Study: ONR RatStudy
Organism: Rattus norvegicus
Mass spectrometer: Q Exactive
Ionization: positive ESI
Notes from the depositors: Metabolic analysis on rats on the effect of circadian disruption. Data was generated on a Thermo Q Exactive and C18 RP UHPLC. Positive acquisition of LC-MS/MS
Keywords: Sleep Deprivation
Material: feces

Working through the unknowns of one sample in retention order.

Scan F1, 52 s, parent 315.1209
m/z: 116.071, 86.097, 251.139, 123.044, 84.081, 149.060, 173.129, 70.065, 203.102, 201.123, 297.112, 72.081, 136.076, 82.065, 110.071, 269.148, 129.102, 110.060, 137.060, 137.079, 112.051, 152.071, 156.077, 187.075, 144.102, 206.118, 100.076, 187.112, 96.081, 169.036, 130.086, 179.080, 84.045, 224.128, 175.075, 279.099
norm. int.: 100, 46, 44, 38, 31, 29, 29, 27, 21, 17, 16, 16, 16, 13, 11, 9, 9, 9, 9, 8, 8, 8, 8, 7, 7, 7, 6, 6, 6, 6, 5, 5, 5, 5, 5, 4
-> Neutral losses: H2O to 297.112. Small ions: 116.071 C5H10NO2+, 86.097 C5H12N+, 84.081 C5H10N+, 72.081 C4H10N+, 70.065 C4H8N+. Often a marker: 86.097 (leucine or isoleucine immonium), 84.081 (lysine or pipecolate immonium), 70.065 (proline immonium); isomers are possible. Candidate ion formulas, none certain: C13H19N2O7+ (score 0.12, explains 86%).

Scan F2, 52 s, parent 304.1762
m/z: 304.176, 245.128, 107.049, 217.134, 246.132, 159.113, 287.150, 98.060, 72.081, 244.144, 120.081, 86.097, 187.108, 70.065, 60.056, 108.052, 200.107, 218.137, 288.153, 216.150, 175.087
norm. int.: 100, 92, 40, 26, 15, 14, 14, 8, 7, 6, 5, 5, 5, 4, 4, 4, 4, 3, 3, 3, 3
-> Neutral losses: NH3 to 287.150. Likely N=C(N)NCCCC1NC(=O)C(Cc2ccccc2)NC1=O or a close isomer (C15H21N5O2, [M+H]+). Class: Carboxylic acids and derivatives.
Chance of each structure for C15H21N5O2 [M+H]+: N=C(N)NCCCC1NC(=O)C(Cc2ccccc2)NC1=O (74%); something else (26%)

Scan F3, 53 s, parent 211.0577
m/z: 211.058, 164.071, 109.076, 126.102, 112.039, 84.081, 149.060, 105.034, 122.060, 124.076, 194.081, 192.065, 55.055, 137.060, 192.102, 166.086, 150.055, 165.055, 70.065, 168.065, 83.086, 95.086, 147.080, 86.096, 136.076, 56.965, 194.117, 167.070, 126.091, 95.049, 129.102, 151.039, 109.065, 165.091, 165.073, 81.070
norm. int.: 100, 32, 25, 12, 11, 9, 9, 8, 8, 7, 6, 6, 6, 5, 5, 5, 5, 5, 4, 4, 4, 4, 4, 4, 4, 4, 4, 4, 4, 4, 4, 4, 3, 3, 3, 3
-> Small ions: 83.086 C6H11+, 81.070 C6H9+, 55.055 C4H7+.

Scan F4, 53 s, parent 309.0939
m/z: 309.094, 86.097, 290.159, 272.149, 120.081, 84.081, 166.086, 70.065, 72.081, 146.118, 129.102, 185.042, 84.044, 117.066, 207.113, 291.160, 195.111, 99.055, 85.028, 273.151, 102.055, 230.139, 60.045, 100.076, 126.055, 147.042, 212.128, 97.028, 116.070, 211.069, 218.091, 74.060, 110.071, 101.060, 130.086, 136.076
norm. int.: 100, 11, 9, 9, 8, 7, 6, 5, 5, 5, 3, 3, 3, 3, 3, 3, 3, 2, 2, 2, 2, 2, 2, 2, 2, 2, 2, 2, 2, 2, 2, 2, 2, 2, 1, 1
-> Neutral losses: C6H10O5 to 147.042. Small ions: 120.081 C8H10N+, 86.097 C5H12N+, 84.081 C5H10N+, 72.081 C4H10N+, 70.065 C4H8N+. Often a marker: 120.081 (phenylalanine immonium), 86.097 (leucine or isoleucine immonium), 84.081 (lysine or pipecolate immonium); isomers are possible.

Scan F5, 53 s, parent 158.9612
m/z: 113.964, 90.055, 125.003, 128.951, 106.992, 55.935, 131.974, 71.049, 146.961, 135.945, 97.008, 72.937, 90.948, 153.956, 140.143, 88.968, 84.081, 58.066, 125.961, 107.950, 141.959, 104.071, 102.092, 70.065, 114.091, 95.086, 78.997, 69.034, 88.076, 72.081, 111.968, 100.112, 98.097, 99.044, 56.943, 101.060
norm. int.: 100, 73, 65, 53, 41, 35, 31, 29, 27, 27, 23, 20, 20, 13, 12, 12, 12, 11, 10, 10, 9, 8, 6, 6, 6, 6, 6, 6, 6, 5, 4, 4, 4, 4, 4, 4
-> Reads as iron adduct ion (FeC3H5NO3+).

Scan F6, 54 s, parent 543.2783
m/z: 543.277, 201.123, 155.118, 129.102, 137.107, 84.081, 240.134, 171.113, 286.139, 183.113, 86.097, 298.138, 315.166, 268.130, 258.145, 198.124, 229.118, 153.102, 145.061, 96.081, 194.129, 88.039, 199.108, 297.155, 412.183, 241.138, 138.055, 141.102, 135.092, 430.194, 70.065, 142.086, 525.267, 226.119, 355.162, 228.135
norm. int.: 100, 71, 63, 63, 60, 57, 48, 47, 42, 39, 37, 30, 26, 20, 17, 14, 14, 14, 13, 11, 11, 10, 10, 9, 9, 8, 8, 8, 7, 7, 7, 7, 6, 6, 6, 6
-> Tentative composition C23H39N6O9+. This spectrum alone may not be enough to confirm it.

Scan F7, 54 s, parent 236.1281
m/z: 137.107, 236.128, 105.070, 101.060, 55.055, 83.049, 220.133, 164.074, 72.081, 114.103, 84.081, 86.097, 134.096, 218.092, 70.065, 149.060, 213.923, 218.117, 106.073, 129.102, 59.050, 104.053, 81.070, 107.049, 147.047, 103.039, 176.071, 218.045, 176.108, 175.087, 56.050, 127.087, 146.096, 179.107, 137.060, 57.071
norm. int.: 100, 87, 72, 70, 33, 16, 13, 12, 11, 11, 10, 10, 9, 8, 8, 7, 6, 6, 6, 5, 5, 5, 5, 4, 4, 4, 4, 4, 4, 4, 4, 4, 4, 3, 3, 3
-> Tentative composition C13H18NO3+.

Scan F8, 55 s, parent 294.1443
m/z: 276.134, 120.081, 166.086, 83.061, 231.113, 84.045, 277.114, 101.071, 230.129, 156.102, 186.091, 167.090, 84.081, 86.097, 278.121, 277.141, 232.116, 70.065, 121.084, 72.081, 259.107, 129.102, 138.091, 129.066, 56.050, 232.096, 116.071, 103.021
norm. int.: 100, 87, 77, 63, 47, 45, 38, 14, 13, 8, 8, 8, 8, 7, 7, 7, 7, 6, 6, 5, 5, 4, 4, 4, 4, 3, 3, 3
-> Neutral losses: H2O to 276.134, CH2O2 + H2O to 230.129. [M+H]+ of C14H19N3O4; a weak lead is Gln-Phe, NC(=O)CCC(N)C(=O)NC(Cc1ccccc1)C(=O)O or something close to it. Class: Carboxylic acids and derivatives.
Chance of each structure for C14H19N3O4 [M+H]+: Gln-Phe, NC(=O)CCC(N)C(=O)NC(Cc1ccccc1)C(=O)O (68%); something else (32%)
